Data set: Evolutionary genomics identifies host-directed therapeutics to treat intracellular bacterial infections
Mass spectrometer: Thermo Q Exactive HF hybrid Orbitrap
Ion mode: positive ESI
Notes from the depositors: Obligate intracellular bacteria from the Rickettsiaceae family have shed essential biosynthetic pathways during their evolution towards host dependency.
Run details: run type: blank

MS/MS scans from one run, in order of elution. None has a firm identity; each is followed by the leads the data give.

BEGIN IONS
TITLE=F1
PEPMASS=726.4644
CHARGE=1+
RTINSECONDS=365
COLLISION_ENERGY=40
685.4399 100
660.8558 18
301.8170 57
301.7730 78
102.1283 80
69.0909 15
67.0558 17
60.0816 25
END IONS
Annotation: Fragments with one fitting formula: 102.1283 C6H16N+, 60.0816 C3H10N+.

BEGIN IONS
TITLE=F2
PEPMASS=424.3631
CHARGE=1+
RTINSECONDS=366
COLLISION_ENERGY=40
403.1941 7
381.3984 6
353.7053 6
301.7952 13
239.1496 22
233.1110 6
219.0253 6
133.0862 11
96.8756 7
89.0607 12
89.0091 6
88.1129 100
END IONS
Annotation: Ion formula probably C22H50NO6+. Likely class: Organooxygen compounds. (p = 0.86).
Peaks:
239.1496 = C10H23O6+

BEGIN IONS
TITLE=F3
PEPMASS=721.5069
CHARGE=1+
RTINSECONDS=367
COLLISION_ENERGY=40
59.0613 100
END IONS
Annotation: Ion formula probably C44H70N2O4P+. Another ion of the same compound would help confirm this. (p = 0.83).
Peaks:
59.0613 = C2H7N2+

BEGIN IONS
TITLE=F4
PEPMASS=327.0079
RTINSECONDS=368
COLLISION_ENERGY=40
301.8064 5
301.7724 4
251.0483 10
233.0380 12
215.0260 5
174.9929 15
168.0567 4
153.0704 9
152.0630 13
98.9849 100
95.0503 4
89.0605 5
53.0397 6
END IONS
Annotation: Ion formula probably C9H19Cl3O4P+. This scan alone may not settle the call. (p = 0.86).
Peaks:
53.0397 = C4H5+
95.0503 = C6H7O+
Candidates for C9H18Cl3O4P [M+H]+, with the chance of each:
0.28 Tris(1-chloro-2-propyl)phosphate, CC(CCl)OP(=O)(OC(C)CCl)OC(C)CCl
0.03 Tris(2-chloropropyl) phosphate, CC(Cl)COP(=O)(OCC(C)Cl)OCC(C)Cl
0.69 not listed

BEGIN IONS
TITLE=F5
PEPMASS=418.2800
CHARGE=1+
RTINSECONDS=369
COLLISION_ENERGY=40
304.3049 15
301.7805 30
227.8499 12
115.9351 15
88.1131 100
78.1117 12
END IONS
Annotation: Fragments with one fitting formula: 88.1131 C5H14N+. Formula candidates: C21H40NO7+, score 0.17.

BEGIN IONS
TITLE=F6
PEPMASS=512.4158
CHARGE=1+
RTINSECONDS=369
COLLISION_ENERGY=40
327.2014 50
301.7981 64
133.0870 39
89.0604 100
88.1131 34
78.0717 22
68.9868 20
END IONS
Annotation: Ion formula probably C26H58NO8+. (p = 0.68).
Peaks:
89.0604 = C4H9O2+
133.0870 = C6H13O3+

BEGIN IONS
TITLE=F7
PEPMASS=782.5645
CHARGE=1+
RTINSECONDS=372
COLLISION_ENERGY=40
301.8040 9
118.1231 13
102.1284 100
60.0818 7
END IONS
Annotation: Ion C42H82NNaO8P+, likely [M+Na]+ of C42H82NO8P; structure open. Another ion of the same compound would help confirm this. (p = 0.71).
Peaks:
60.0818 = C3H10N+
102.1284 = C6H16N+
118.1231 = C6H16NO+

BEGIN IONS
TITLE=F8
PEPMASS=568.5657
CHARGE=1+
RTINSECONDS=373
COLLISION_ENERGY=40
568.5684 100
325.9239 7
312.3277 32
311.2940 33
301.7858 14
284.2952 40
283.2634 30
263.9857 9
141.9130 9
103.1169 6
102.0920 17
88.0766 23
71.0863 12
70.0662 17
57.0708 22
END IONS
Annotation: Ion formula C36H74NO3+; adduct and structure open. This scan alone may not settle the call.

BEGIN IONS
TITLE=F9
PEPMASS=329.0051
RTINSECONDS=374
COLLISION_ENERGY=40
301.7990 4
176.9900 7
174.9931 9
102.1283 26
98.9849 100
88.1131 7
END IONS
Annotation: Ion formula probably C9H19Cl3O4P+. What was isolated is the M+2 isotope of that ion. (p = 0.86)

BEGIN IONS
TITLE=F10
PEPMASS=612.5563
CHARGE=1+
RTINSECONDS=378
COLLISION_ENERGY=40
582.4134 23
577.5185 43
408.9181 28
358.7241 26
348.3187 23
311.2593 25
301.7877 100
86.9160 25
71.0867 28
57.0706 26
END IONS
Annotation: Ion formula probably C37H74NO5+. Much of the strong signal is not assigned to this ion.

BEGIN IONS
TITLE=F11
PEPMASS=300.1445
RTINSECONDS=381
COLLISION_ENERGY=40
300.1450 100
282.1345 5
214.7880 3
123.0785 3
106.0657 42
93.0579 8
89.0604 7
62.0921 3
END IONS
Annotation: Losses from the precursor: H2O to 282.1345. Formula candidates: C14H22NO6+, score 0.82. The first would be C14H21NO6 as [M+H]+. Assuming C14H22NO6+: fragments: 282.1345 C14H20NO5+, 106.0657 C7H8N+, 89.0604 C4H9O2+.

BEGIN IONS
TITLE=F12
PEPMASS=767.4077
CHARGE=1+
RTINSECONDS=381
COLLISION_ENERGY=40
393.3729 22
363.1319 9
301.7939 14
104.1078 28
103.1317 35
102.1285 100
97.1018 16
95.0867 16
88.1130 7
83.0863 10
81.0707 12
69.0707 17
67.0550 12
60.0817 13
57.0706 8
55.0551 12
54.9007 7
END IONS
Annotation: Fragments with one fitting formula: 104.1078 C5H14NO+, 102.1285 C6H16N+, 97.1018 C7H13+, 88.1130 C5H14N+, 83.0863 C6H11+, 81.0707 C6H9+, 69.0707 C5H9+, 67.0550 C5H7+, 57.0706 C4H9+. Often a marker: 104.1078 (choline); isomers are possible.

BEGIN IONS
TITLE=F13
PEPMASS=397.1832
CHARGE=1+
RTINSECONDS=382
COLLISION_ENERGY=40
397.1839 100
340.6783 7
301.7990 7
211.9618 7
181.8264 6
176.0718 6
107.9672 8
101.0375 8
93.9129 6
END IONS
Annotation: Ion formula C18H30NaO8+; adduct and structure open. Another ion of the same compound would help confirm this.

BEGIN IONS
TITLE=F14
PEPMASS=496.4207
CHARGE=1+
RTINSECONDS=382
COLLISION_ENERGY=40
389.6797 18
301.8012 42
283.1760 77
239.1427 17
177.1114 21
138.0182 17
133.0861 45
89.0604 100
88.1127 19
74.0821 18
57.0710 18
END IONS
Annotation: Ion C26H58NO7+, likely [M+NH4]+ of C26H54O7; structure open. (p = 0.83).
Peaks:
57.0710 = C4H9+
283.1760 = C12H27O7+
Candidates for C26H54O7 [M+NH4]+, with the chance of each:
0.28 3,6,9,12,15,18-Hexaoxadotriacontan-1-ol, CCCCCCCCCCCCCCOCCOCCOCCOCCOCCOCCO
0.04 CCCCCCCCCCCCC(C)OCCOCCOCCOCCOCCOCCO (in silico)
0.68 not listed

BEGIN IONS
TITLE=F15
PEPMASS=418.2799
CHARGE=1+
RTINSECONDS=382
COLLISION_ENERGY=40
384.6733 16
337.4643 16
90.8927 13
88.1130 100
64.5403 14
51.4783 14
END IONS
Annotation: Ion formula probably C21H40NO7+. (p = 0.52).
Peaks:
88.1130 = C5H14N+

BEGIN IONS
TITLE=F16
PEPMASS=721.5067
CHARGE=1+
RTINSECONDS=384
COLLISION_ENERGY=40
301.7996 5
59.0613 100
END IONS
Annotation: Ion formula probably C44H70N2O4P+. Another ion of the same compound would help confirm this. (p = 0.79).
Peaks:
59.0613 = C2H7N2+

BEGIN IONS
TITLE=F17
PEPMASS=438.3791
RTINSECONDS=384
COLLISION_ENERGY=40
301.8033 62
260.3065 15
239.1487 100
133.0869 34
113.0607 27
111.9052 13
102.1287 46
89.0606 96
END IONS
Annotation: Ion formula probably C23H52NO6+. (p = 0.75).
Peaks:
113.0607 = C6H9O2+

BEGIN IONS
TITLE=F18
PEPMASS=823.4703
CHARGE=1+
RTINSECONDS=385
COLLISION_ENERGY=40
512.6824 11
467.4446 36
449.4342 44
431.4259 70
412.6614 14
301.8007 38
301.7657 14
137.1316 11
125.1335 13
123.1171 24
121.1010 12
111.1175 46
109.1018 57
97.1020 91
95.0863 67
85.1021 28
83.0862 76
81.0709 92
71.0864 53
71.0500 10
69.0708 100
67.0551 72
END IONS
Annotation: Fragments with one fitting formula: 125.1335 C9H17+, 111.1175 C8H15+, 109.1018 C8H13+, 97.1020 C7H13+, 95.0863 C7H11+, 85.1021 C6H13+, 83.0862 C6H11+, 81.0709 C6H9+, 71.0864 C5H11+, 71.0500 C4H7O+, 67.0551 C5H7+.

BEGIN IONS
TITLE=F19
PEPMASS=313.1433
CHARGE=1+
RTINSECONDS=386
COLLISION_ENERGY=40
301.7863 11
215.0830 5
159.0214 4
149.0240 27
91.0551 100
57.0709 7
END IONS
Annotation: [M+H]+ of C19H20O4; probably Benzyl butyl phthalate, CCCCOC(=O)c1ccccc1C(=O)OCc1ccccc1 or a near isomer. Likely class: Benzene and substituted derivatives. (p = 0.81).
Peaks:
57.0709 = C4H9+
91.0551 = C7H7+
149.0240 = C8H5O3+
Candidates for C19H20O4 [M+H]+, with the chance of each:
0.81 Benzyl butyl phthalate, CCCCOC(=O)c1ccccc1C(=O)OCc1ccccc1
0.19 not listed

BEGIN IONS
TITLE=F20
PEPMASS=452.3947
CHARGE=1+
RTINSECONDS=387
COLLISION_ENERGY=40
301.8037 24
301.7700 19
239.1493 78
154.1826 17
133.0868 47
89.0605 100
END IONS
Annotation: [M+NH4]+ of C24H50O6; probably CCCCCCCCCCCCCCOCCOCCOCCOCCOCCO or a near isomer. (p = 0.72).
Candidates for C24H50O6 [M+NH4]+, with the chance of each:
0.72 CCCCCCCCCCCCCCOCCOCCOCCOCCOCCO
0.28 not listed

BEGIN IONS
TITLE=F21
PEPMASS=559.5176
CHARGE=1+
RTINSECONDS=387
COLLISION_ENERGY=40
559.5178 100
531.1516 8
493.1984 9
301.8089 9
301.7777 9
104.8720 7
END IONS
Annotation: Reads as inorganic or metal-containing ion. (p = 0.65)

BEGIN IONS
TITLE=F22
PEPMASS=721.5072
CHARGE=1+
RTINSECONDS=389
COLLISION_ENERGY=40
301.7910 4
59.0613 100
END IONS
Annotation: Ion formula probably C44H70N2O4P+. Another ion of the same compound would help confirm this. (p = 0.75).
Peaks:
59.0613 = C2H7N2+
